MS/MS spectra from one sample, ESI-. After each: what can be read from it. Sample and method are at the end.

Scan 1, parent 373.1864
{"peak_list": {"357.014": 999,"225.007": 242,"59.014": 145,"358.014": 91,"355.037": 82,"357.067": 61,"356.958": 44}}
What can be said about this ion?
Composition C18H29O8-; not identified further. This scan alone may not settle the call. Much of the strong signal is not assigned to this ion. The spectrum may be mixed. It comes off at 79 s. CE 30.

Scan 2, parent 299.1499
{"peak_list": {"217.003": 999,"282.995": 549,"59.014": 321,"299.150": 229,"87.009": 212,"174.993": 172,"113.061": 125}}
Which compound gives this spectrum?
Composition C15H23O6-; not identified further. This ion alone may not settle the call. The spectrum may be mixed. It comes off at 79 s. CE 30.

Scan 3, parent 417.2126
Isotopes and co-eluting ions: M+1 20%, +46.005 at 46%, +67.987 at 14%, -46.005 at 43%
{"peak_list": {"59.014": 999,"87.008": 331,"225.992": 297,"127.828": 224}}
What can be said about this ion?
Best ion formula, uncertain: C20H33O9-. It comes off at 80 s. CE 30.
Peak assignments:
59.014 = C2H3O2-
87.008 = C3H3O3-

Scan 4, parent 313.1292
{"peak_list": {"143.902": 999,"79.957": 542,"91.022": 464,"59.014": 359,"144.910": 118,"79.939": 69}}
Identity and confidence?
Best ion formula, uncertain: C15H21O7-. This scan alone may not settle the call. Much of the strong signal is not assigned to this ion. The spectrum may be mixed. It comes off at 80 s. CE 30.

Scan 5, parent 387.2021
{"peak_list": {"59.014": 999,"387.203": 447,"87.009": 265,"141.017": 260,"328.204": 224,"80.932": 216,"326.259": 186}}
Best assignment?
Best ion formula, uncertain: C19H31O8-. This scan alone may not settle the call. The spectrum may be mixed. It comes off at 80 s. CE 30.
Peak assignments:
59.014 = C2H3O2-
87.009 = C3H3O3-
387.203 = C19H31O8- (precursor)

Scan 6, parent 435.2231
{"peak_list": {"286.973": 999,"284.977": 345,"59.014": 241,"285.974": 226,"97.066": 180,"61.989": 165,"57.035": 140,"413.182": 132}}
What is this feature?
Best ion formula, uncertain: C20H35O10-. This scan alone may not settle the call. Much of the strong signal is not assigned to this ion. The spectrum may be mixed. It comes off at 80 s. CE 30.

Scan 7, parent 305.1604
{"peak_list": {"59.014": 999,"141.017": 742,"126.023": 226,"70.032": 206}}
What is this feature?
Best ion formula, uncertain: C14H25O7-. This scan alone may not settle the call. The spectrum may be mixed. It comes off at 80 s. CE 30.

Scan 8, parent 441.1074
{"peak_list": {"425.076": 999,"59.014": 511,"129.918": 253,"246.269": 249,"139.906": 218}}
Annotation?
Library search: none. Candidate ion formulas, none certain: C16H25O12S- (54% of fragment height). The spectrum may be mixed. It comes off at 80 s. CE 30.

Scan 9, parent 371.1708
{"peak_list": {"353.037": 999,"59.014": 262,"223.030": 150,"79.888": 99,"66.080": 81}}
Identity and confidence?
Best ion formula, uncertain: C18H27O8-. This scan alone may not settle the call. Much of the strong signal is not assigned to this ion. The spectrum may be mixed. It comes off at 80 s. CE 30.

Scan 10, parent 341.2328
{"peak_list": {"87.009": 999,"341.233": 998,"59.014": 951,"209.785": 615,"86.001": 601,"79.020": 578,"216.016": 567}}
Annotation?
Best ion formula, uncertain: C19H33O5-. The spectrum may be mixed. It comes off at 80 s. CE 30.
Peak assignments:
59.014 = C2H3O2-
87.009 = C3H3O3-
341.233 = C19H33O5- (precursor)

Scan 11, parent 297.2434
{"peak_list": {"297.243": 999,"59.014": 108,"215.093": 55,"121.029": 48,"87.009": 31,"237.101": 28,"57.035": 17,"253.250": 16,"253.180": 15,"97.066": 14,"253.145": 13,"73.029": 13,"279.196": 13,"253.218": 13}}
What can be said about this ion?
Likely formula C18H34O3 ([M-H]-, ion C18H33O3-). The spectrum may be mixed. It comes off at 81 s. CE 30.
Peak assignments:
57.035 = C3H5O-
59.014 = C2H3O2-
73.029 = C3H5O2-
87.009 = C3H3O3-
97.066 = C6H9O-
253.180 = C15H25O3-
253.218 = C16H29O2-
297.243 = C18H33O3- (precursor)

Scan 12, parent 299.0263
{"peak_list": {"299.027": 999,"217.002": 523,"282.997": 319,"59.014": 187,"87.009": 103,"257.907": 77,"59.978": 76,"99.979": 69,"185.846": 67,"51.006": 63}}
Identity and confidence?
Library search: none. No formula scored well. The spectrum may be mixed. It comes off at 81 s. CE 30.

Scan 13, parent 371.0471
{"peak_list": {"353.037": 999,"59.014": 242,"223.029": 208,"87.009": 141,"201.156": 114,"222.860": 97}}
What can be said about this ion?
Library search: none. No formula scored well. Mass differences fit H2O to 353.037. The spectrum may be mixed. It comes off at 81 s. CE 30.

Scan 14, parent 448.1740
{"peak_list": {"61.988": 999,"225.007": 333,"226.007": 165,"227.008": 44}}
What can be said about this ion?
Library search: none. Candidate ion formulas, none certain: C19H31NO9P- (100% of fragment height). The spectrum may be mixed. It comes off at 81 s. CE 30.

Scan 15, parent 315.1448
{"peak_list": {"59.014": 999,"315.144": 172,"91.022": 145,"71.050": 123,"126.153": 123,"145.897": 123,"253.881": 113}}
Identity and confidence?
Best ion formula, uncertain: C15H23O7-. This scan alone may not settle the call. The spectrum may be mixed. It comes off at 81 s. CE 30.
Peak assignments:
59.014 = C2H3O2-
71.050 = C4H7O-
315.144 = C15H23O7- (precursor)

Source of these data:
Species: Caenorhabditis elegans
Mass spectrometer: Thermo Orbitrap ID-X Tribrid
Study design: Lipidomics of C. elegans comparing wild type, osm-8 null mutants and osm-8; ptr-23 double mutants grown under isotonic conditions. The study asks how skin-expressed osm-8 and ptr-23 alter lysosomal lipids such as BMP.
Sample: method: negative mode lipidomics, C18; genotype: osm-8(dr170) ptr-23(dr180) double mutant; time: day 1 adult; medium: NGM plates with OP50, 51 mM NaCl; material: whole worms (day 1 adults)
Data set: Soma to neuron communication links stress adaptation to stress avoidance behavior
